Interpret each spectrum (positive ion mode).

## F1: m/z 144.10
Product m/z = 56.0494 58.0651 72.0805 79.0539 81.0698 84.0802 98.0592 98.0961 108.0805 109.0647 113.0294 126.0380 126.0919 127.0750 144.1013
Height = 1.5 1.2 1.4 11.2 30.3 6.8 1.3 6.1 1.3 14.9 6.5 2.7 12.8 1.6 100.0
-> By mass alone: 127.0750 C7H11O2+, 98.0961 C6H12N+, 81.0698 C6H9+. No formula scored well. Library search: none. It comes off at 17.5 min.

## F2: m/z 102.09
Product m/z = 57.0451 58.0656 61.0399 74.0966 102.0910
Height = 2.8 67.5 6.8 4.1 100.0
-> By mass alone: 74.0966 C4H12N+, 58.0656 C3H8N+. No formula scored well. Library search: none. It comes off at 17.6 min.

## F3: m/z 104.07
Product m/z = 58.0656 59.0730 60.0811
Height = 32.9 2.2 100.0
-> By mass alone: 60.0811 C3H10N+, 58.0656 C3H8N+. No formula scored well. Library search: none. It comes off at 17.6 min.

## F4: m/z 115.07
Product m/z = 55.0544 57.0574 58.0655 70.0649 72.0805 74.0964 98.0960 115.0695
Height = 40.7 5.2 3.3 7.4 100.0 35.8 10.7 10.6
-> No formula scored well. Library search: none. It comes off at 17.6 min.

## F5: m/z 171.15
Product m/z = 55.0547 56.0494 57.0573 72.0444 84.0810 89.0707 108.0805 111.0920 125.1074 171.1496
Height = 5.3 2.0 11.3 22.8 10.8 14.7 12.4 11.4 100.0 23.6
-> By mass alone: 125.1074 C7H13N2+, 111.0920 C6H11N2+, 89.0707 C3H9N2O+, 84.0810 C5H10N+, 72.0444 C3H6NO+, 55.0547 C4H7+. No formula scored well. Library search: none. It comes off at 17.4 min.

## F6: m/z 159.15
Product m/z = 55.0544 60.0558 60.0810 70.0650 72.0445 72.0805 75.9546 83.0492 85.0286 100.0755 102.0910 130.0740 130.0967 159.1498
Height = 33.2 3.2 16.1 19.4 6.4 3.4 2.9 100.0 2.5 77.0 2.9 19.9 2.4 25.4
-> By mass alone: 100.0755 C5H10NO+, 72.0445 C3H6NO+, 70.0650 C4H8N+, 60.0810 C3H10N+, 55.0544 C4H7+. Commonly read as 70.0650 (proline immonium), though other structures fit. No formula scored well. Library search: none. It comes off at 17.4 min.

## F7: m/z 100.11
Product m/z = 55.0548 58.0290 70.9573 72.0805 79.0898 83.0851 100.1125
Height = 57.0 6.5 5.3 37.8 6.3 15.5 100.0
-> By mass alone: 83.0851 C6H11+, 72.0805 C4H10N+. No formula scored well. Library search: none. It comes off at 17.7 min.

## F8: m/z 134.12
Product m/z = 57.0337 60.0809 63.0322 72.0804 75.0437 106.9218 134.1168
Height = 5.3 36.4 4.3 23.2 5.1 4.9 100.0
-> No formula scored well. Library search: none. It comes off at 17.3 min.

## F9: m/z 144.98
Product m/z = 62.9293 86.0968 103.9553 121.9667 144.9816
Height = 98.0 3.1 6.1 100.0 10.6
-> Reads as inorganic or metal-containing ion. It comes off at 17.3 min.

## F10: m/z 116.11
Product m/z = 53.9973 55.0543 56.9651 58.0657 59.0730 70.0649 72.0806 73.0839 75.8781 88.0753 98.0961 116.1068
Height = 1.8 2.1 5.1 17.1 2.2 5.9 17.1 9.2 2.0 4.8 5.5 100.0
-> No formula scored well. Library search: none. It comes off at 17.5 min.

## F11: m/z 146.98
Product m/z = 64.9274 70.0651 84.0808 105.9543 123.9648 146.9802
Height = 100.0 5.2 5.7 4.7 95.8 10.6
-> Reads as inorganic or metal-containing ion. It comes off at 17.6 min.

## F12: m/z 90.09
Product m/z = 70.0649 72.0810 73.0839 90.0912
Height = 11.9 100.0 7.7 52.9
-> By mass alone: 72.0810 C4H10N+. No formula scored well. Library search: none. It comes off at 17.7 min.

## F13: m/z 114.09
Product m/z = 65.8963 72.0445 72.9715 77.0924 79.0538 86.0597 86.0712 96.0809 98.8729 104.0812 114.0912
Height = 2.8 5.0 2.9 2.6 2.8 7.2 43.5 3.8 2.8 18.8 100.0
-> By mass alone: 96.0809 C6H10N+, 86.0712 C3H8N3+, 86.0597 C4H8NO+, 72.0445 C3H6NO+. No formula scored well. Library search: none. It comes off at 17.6 min.

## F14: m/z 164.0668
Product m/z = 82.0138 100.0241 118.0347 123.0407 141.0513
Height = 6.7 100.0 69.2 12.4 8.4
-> Likely magnesium adduct ion: MgC6H10N3O+. It comes off at 17.3 min.

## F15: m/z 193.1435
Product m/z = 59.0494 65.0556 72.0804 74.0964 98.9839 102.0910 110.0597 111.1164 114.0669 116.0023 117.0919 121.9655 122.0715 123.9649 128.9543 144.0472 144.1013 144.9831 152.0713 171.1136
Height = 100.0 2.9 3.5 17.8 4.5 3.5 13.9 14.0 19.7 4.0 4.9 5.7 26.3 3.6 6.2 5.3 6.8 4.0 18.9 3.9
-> By mass alone: 122.0715 C6H8N3+, 74.0964 C4H12N+, 59.0494 C3H7O+. No formula scored well. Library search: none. It comes off at 17.6 min.

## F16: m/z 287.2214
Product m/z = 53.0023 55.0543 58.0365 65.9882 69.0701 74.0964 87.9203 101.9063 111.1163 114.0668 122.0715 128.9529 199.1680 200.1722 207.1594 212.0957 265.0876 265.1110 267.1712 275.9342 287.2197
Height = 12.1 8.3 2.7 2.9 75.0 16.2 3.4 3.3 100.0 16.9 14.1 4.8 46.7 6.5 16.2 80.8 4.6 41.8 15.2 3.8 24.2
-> By mass alone: 122.0715 C6H8N3+, 74.0964 C4H12N+, 69.0701 C5H9+, 55.0543 C4H7+. No formula scored well. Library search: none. It comes off at 17.4 min.

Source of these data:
Source: Homo sapiens
Acquired on: Q Exactive
Run details: method: pHILIC, Q Exactive, positive mode MS/MS; material: urine; clinical group: resistant hypertension patients; extract: chloroform/methanol/water (1:3:1); smoking: NonSmoker
Data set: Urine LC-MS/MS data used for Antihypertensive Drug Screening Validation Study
